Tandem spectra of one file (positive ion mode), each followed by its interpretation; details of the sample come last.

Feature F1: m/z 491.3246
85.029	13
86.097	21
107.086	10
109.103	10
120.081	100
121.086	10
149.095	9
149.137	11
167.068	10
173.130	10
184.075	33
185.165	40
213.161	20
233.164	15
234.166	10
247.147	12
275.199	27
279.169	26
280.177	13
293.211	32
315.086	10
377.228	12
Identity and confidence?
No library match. Formula: undetermined. Fragments with one fitting formula: 120.081 C8H10N+, 107.086 C8H11+, 86.097 C5H12N+, 85.029 C4H5O2+. Often a marker: 120.081 (phenylalanine immonium); isomers are possible. Retention time: 4.1 min.

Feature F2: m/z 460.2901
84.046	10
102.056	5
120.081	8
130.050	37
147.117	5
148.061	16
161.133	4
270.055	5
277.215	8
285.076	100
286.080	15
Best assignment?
Best ion formula, uncertain: C23H42NO8+. This scan alone may not settle the call. Much of the strong signal is not assigned to this ion. Retention time: 4.3 min.

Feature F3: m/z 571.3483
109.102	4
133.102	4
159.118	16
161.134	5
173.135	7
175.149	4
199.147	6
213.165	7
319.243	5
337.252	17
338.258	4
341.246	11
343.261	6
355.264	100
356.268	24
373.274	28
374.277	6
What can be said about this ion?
Composition C30H51O10+; not identified further. This scan alone may not settle the call. Much of the strong signal is not assigned to this ion. Retention time: 4.5 min.

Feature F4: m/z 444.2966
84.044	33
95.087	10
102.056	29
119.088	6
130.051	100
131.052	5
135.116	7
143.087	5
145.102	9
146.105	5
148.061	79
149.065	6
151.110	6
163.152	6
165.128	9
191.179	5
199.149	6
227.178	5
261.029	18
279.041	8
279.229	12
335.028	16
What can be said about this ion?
[M+H]+ of C23H41NO7; a weak lead is 2-(17-carboxyheptadecanoylamino)pentanedioic acid, O=C(O)CCCCCCCCCCCCCCCCC(=O)NC(CCC(=O)O)C(=O)O or something close to it. Confidence 0.52. Retention time: 4.9 min.
Candidates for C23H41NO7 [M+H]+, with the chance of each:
2-(17-carboxyheptadecanoylamino)pentanedioic acid, O=C(O)CCCCCCCCCCCCCCCCC(=O)NC(CCC(=O)O)C(=O)O: 0.17
O=C(O)CCC(NC(=O)CCCCCCCC1OC1CCCCCCCCO)C(=O)O (in silico): 0.05
CCCCCCC(O)CC1OC1CCCCCCCC(=O)NC(CCC(=O)O)C(=O)O (in silico): 0.04
not listed: 0.74
Peak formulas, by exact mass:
84.044 = C4H6NO+
95.087 = C7H11+
102.056 = C4H8NO2+
130.051 = C5H8NO3+
143.087 = C11H11+
145.102 = C11H13+
148.061 = C5H10NO4+
165.128 = C11H17O+
191.179 = C14H23+
199.149 = C15H19+

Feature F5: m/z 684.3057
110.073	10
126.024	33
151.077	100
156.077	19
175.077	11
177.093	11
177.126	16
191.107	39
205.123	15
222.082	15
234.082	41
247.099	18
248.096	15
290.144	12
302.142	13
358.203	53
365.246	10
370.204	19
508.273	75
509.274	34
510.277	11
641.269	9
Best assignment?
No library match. Formula: undetermined. Precursor loses C6H8O6 to 508.273. Fragments with one fitting formula: 156.077 C6H10N3O2+. Retention time: 5.0 min.

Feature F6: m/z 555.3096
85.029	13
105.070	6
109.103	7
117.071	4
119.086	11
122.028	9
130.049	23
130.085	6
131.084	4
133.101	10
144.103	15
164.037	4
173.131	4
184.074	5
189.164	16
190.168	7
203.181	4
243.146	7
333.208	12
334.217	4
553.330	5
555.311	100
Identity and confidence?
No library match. Formula: undetermined. Fragments with one fitting formula: 144.103 C7H14NO2+, 133.101 C10H13+, 119.086 C9H11+, 105.070 C8H9+, 85.029 C4H5O2+. Retention time: 5.1 min.

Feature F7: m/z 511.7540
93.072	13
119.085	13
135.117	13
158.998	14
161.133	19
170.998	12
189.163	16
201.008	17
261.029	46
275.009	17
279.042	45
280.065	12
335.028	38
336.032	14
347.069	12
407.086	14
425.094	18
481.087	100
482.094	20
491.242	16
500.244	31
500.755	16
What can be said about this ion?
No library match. Formula: undetermined. Fragments with one fitting formula: 161.133 C12H17+, 135.117 C10H15+, 119.085 C9H11+. Retention time: 5.3 min.

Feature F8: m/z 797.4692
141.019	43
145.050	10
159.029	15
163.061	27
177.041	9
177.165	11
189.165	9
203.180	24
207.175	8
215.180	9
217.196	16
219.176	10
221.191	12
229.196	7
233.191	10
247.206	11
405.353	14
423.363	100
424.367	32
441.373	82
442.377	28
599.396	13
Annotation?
[M+H]+ of C42H68O14; a weak lead is Soyasaponin III, CC1(C)CC(O)C2(C)CCC3(C)C(=CCC4C5(C)CCC(OC6OC(C(=O)O)C(O)C(O)C6OC6OC(CO)C(O)C(O)C6O)C(C)(CO)C5CCC43C)C2C1 or something close to it. Confidence 0.69. Retention time: 5.4 min.
Candidates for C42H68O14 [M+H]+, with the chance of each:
Soyasaponin III, CC1(C)CC(O)C2(C)CCC3(C)C(=CCC4C5(C)CCC(OC6OC(C(=O)O)C(O)C(O)C6OC6OC(CO)C(O)C(O)C6O)C(C)(CO)C5CCC43C)C2C1: 0.69
CC1(C)CC2C3=CCC4C5(C)CCC(OC6OC(C(=O)O)C(O)C(O)C6OC6OC(CO)C(O)C(O)C6O)C(C)(CO)C5CCC4(C)C3(C)CCC2(C)CC1O: 0.07
not listed: 0.24
Peak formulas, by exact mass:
141.019 = C6H5O4+
145.050 = C6H9O4+
159.029 = C6H7O5+
163.061 = C6H11O5+
177.041 = C6H9O6+
177.165 = C13H21+
189.165 = C14H21+
203.180 = C15H23+
207.175 = C14H23O+
215.180 = C16H23+
217.196 = C16H25+
219.176 = C15H23O+
221.191 = C15H25O+
229.196 = C17H25+
233.191 = C16H25O+
247.206 = C17H27O+
405.353 = C30H45+
423.363 = C30H47O+
441.373 = C30H49O2+
599.396 = C36H55O7+ (loss of C6H14O7)

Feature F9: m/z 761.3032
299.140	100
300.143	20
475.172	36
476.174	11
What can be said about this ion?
[M+H]+ of C39H44N4O12; a weak lead is Bilirubin glucuronide, C=CC1=C(C)C(=Cc2[nH]c(Cc3[nH]c(C=C4NC(=O)C(C)=C4C=C)c(C)c3CCC(=O)O)c(CCC(=O)OC3OC(C(=O)O)C(O)C(O)C3O)c2C)NC1=O or something close to it. Likely class: Tetrapyrroles and derivatives. Confidence 0.53. Retention time: 5.6 min.
Candidates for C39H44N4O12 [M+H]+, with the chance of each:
Bilirubin glucuronide, C=CC1=C(C)C(=Cc2[nH]c(Cc3[nH]c(C=C4NC(=O)C(C)=C4C=C)c(C)c3CCC(=O)O)c(CCC(=O)OC3OC(C(=O)O)C(O)C(O)C3O)c2C)NC1=O: 0.23
mono(glucosyluronic acid)bilirubin, C=CC1=C(C)C(=Cc2[nH]c(Cc3[nH]c(C=C4NC(=O)C(C)=C4C=C)c(C)c3CCC(=O)OC3OC(C(=O)O)C(O)C(O)C3O)c(CCC(=O)O)c2C)NC1=O: 0.21
C=CC1=C(C)C(=Cc2[nH]c(Cc3[nH]c(C=C4NC(=O)C(C)=C4C=C)c(C)c3CCC(=O)O)c(CCC(=O)OC3C(O)C(O)OC(C(=O)O)C3O)c2C)NC1=O: 0.03
C=CC1=C(C)C(=Cc2[nH]c(Cc3[nH]c(C=C4NC(=O)C(C)=C4C=C)c(C)c3CCC(=O)O)c(CCC(=O)OC3C(O)OC(C(=O)O)C(O)C3O)c2C)NC1=O: 0.03
not listed: 0.50
Peak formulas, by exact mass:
299.140 = C17H19N2O3+
475.172 = C23H27N2O9+

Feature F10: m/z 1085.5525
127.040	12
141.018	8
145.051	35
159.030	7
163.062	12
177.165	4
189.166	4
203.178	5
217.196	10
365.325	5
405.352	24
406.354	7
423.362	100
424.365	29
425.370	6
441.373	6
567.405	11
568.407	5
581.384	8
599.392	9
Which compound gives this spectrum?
Likely CC1=C(O)C(=O)CC(OC2CC(C)(C)CC3C4=CCC5C6(C)CCC(OC7OC(C(=O)O)C(O)C(O)C7OC7OC(CO)C(O)C(O)C7OC7OC(CO)C(O)C(O)C7O)C(C)(CO)C6CCC5(C)C4(C)CCC23C)O1 or a close isomer (C54H84O22, [M+H]+). Confidence 0.70. Retention time: 5.6 min.
Candidates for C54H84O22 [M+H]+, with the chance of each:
CC1=C(O)C(=O)CC(OC2CC(C)(C)CC3C4=CCC5C6(C)CCC(OC7OC(C(=O)O)C(O)C(O)C7OC7OC(CO)C(O)C(O)C7OC7OC(CO)C(O)C(O)C7O)C(C)(CO)C6CCC5(C)C4(C)CCC23C)O1: 0.70
CC1=C(O)C(=O)CC(OC23CCC(C)(C)CC2C2=CCC4C5(C)CCC(OC6OC(C(=O)O)C(O)C(O)C6OC6OC(CO)C(O)C(O)C6OC6OC(CO)C(O)C(O)C6O)C(C)(CO)C5CCC4(C)C2(C)CC3C)O1: 0.07
not listed: 0.23
Peak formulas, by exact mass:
127.040 = C6H7O3+
141.018 = C6H5O4+
145.051 = C6H9O4+
159.030 = C6H7O5+
163.062 = C6H11O5+
177.165 = C13H21+
217.196 = C16H25+
405.352 = C30H45+
423.362 = C30H47O+
441.373 = C30H49O2+

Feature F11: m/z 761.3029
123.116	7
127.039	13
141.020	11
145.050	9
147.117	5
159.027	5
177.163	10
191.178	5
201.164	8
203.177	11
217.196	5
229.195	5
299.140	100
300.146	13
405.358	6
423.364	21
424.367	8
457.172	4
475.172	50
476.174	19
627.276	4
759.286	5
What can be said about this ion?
[M+H]+ of C39H44N4O12; a weak lead is Bilirubin glucuronide, C=CC1=C(C)C(=Cc2[nH]c(Cc3[nH]c(C=C4NC(=O)C(C)=C4C=C)c(C)c3CCC(=O)O)c(CCC(=O)OC3OC(C(=O)O)C(O)C(O)C3O)c2C)NC1=O or something close to it. Confidence 0.52. Retention time: 5.6 min.
Candidates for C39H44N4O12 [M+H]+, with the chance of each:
Bilirubin glucuronide, C=CC1=C(C)C(=Cc2[nH]c(Cc3[nH]c(C=C4NC(=O)C(C)=C4C=C)c(C)c3CCC(=O)O)c(CCC(=O)OC3OC(C(=O)O)C(O)C(O)C3O)c2C)NC1=O: 0.22
mono(glucosyluronic acid)bilirubin, C=CC1=C(C)C(=Cc2[nH]c(Cc3[nH]c(C=C4NC(=O)C(C)=C4C=C)c(C)c3CCC(=O)OC3OC(C(=O)O)C(O)C(O)C3O)c(CCC(=O)O)c2C)NC1=O: 0.21
C=CC1=C(C)C(=Cc2[nH]c(Cc3[nH]c(C=C4NC(=O)C(C)=C4C=C)c(C)c3CCC(=O)O)c(CCC(=O)OC3C(O)C(O)OC(C(=O)O)C3O)c2C)NC1=O: 0.03
C=CC1=C(C)C(=Cc2[nH]c(Cc3[nH]c(C=C4NC(=O)C(C)=C4C=C)c(C)c3CCC(=O)O)c(CCC(=O)OC3C(O)OC(C(=O)O)C(O)C3O)c2C)NC1=O: 0.03
not listed: 0.51
Peak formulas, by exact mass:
127.039 = C6H7O3+
145.050 = C6H9O4+
147.117 = C11H15+
201.164 = C15H21+
203.177 = C10H23N2O2+
217.196 = C16H25+
229.195 = C17H25+
299.140 = C17H19N2O3+
475.172 = C23H27N2O9+
627.276 = C36H39N2O8+ (loss of C3H6N2O4)

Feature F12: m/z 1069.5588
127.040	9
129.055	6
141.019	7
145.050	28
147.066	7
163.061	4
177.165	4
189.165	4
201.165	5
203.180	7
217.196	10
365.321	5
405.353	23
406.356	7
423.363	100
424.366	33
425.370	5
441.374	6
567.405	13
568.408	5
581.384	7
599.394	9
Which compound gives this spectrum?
Likely Soyasaponin bg, CC1=C(O)C(=O)CC(OC2CC(C)(C)CC3C4=CCC5C6(C)CCC(OC7OC(C(=O)O)C(O)C(O)C7OC7OC(CO)C(O)C(O)C7OC7OC(C)C(O)C(O)C7O)C(C)(CO)C6CCC5(C)C4(C)CCC23C)O1 or a close isomer (C54H84O21, [M+H]+). Confidence 0.72. Retention time: 5.6 min.
Candidates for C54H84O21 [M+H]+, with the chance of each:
Soyasaponin bg, CC1=C(O)C(=O)CC(OC2CC(C)(C)CC3C4=CCC5C6(C)CCC(OC7OC(C(=O)O)C(O)C(O)C7OC7OC(CO)C(O)C(O)C7OC7OC(C)C(O)C(O)C7O)C(C)(CO)C6CCC5(C)C4(C)CCC23C)O1: 0.72
not listed: 0.28
Peak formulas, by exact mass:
127.040 = C6H7O3+
129.055 = C6H9O3+
141.019 = C6H5O4+
145.050 = C6H9O4+
147.066 = C6H11O4+
163.061 = C6H11O5+
177.165 = C13H21+
189.165 = C14H21+
201.165 = C15H21+
203.180 = C15H23+
217.196 = C16H25+
365.321 = C27H41+
405.353 = C30H45+
423.363 = C30H47O+
441.374 = C30H49O2+
599.394 = C36H55O7+

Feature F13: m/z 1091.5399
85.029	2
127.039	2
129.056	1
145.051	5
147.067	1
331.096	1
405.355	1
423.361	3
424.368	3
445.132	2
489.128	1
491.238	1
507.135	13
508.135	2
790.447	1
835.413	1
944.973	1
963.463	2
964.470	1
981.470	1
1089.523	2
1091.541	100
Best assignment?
Likely Soyasaponin bg, CC1=C(O)C(=O)CC(OC2CC(C)(C)CC3C4=CCC5C6(C)CCC(OC7OC(C(=O)O)C(O)C(O)C7OC7OC(CO)C(O)C(O)C7OC7OC(C)C(O)C(O)C7O)C(C)(CO)C6CCC5(C)C4(C)CCC23C)O1 or a close isomer (C54H84O21, [M+Na]+). Confidence 0.79. Retention time: 5.6 min.
Candidates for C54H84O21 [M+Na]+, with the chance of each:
Soyasaponin bg, CC1=C(O)C(=O)CC(OC2CC(C)(C)CC3C4=CCC5C6(C)CCC(OC7OC(C(=O)O)C(O)C(O)C7OC7OC(CO)C(O)C(O)C7OC7OC(C)C(O)C(O)C7O)C(C)(CO)C6CCC5(C)C4(C)CCC23C)O1: 0.79
not listed: 0.21
Peak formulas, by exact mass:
85.029 = C4H5O2+
127.039 = C6H7O3+
129.056 = C6H9O3+
145.051 = C6H9O4+
405.355 = C30H45+
423.361 = C28H48NaO+
424.368 = C28H49NaO+•
1091.541 = C54H84NaO21+ (precursor)

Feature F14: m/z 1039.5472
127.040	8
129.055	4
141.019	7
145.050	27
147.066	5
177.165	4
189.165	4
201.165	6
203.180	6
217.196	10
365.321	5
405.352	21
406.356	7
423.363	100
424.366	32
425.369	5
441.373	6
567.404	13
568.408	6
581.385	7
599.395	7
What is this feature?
Likely 3-Rha(1-2)Ara(1-2)GluA-22-DDMP Soyasaponenol B (NMR), CC1=C(O)C(=O)CC(OC2CC(C)(C)CC3C4=CCC5C6(C)CCC(OC7OC(C(=O)O)C(O)C(O)C7OC7OCC(O)C(O)C7OC7OC(C)C(O)C(O)C7O)C(C)(CO)C6CCC5(C)C4(C)CCC23C)O1 or a close isomer (C53H82O20, [M+H]+). Confidence 0.80. Retention time: 5.7 min.
Candidates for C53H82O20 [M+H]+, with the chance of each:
3-Rha(1-2)Ara(1-2)GluA-22-DDMP Soyasaponenol B (NMR), CC1=C(O)C(=O)CC(OC2CC(C)(C)CC3C4=CCC5C6(C)CCC(OC7OC(C(=O)O)C(O)C(O)C7OC7OCC(O)C(O)C7OC7OC(C)C(O)C(O)C7O)C(C)(CO)C6CCC5(C)C4(C)CCC23C)O1: 0.80
not listed: 0.20
Peak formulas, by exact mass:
127.040 = C6H7O3+
129.055 = C6H9O3+
141.019 = C6H5O4+
145.050 = C6H9O4+
147.066 = C6H11O4+
177.165 = C13H21+
189.165 = C14H21+
201.165 = C15H21+
203.180 = C15H23+
217.196 = C16H25+
365.321 = C27H41+
405.352 = C30H45+
423.363 = C30H47O+
441.373 = C30H49O2+
581.385 = C36H53O6+
599.395 = C36H55O7+

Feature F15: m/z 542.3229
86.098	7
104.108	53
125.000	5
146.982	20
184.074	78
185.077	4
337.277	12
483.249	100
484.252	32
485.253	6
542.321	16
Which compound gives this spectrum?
Probably LPC 18:2, C26H50NO7P, as [M+Na]+. Confidence 0.81. Retention time: 6.3 min.
Peak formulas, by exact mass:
86.098 = C5H12N+
104.108 = C5H14NO+
146.982 = C2H5NaO4P+
483.249 = C23H41NaO7P+ (loss of C3H9N)
542.321 = C26H50NNaO7P+ (precursor)

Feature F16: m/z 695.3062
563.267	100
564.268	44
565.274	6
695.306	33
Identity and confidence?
[M+H]+ of C39H42N4O8; a weak lead is C=Cc1c(C)c2cc3[nH]c(cc4nc(cc5nc(cc1[nH]2)C(C)=C5CCC(=O)OC1OC(CO)C(O)C1O)C(CCC(=O)O)=C4C)c(C)c3C=C or something close to it. Confidence 0.51. Retention time: 7.2 min.
Candidates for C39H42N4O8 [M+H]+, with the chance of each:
C=Cc1c(C)c2cc3[nH]c(cc4nc(cc5nc(cc1[nH]2)C(C)=C5CCC(=O)OC1OC(CO)C(O)C1O)C(CCC(=O)O)=C4C)c(C)c3C=C: 0.41
C=CC1=C(C)C2=CC3=NC(=CC4=NC(=CC5=NC(=CC1=N2)C(C)=C5CC)C(C)=C4CCC(=O)O)C(CCC(=O)OC1OCC(O)C(O)C1O)=C3C (in silico): 0.03
not listed: 0.56

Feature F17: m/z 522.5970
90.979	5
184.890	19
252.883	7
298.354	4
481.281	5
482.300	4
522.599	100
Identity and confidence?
Likely inorganic or metal-containing ion. Confidence 0.80. Retention time: 9.4 min.

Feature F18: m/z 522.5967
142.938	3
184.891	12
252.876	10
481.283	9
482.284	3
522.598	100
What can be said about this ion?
Likely inorganic or metal-containing ion. Confidence 0.80. Retention time: 9.5 min.

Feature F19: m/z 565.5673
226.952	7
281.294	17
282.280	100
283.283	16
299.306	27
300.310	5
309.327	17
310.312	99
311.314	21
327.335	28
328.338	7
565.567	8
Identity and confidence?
Best ion formula, uncertain: C36H73N2O2+. The call may need more than this one scan. Confidence 0.83. Retention time: 9.6 min.
Candidates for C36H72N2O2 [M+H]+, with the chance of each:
N-[2-(hexadecanoylamino)ethyl]octadecanamide, CCCCCCCCCCCCCCCCCC(=O)NCCNC(=O)CCCCCCCCCCCCCCC: 0.11
CCCCCCCCCCCCCCCC(=O)NCCN(CC)C(=O)CCCCCCCCCCCCCCC (in silico): 0.05
not listed: 0.84
Peak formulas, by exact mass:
282.280 = C18H36NO+
299.306 = C18H39N2O+
309.327 = C20H41N2+
310.312 = C20H40NO+
565.567 = C36H73N2O2+ (precursor)

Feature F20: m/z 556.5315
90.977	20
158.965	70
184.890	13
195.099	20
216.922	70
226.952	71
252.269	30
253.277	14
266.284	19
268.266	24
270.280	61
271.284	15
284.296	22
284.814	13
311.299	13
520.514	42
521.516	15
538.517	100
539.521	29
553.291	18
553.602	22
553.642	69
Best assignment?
Composition C34H70NO4+; not identified further. Much of the strong signal is not assigned to this ion. Retention time: 10.1 min.

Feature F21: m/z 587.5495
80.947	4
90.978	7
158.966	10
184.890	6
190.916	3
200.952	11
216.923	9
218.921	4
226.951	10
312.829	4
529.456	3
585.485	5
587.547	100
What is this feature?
Likely inorganic or metal-containing ion. Confidence 0.80. Retention time: 10.2 min.

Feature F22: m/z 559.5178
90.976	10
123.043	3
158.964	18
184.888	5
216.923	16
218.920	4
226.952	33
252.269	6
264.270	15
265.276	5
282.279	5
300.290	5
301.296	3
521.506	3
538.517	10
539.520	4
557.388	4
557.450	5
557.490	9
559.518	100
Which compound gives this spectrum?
Likely inorganic or metal-containing ion. Confidence 0.80. Retention time: 10.2 min.

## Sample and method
Organism: Mus musculus
Acquired on: maXis
Extract: 50% methanol
Material: feces
Time: day 15
Method: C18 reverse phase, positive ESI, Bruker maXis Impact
Treatment: Salmonella infection
Sex: female
Health: unhealthy (Salmonella infected)
Dataset: SEED - Mouse Fecal Samples
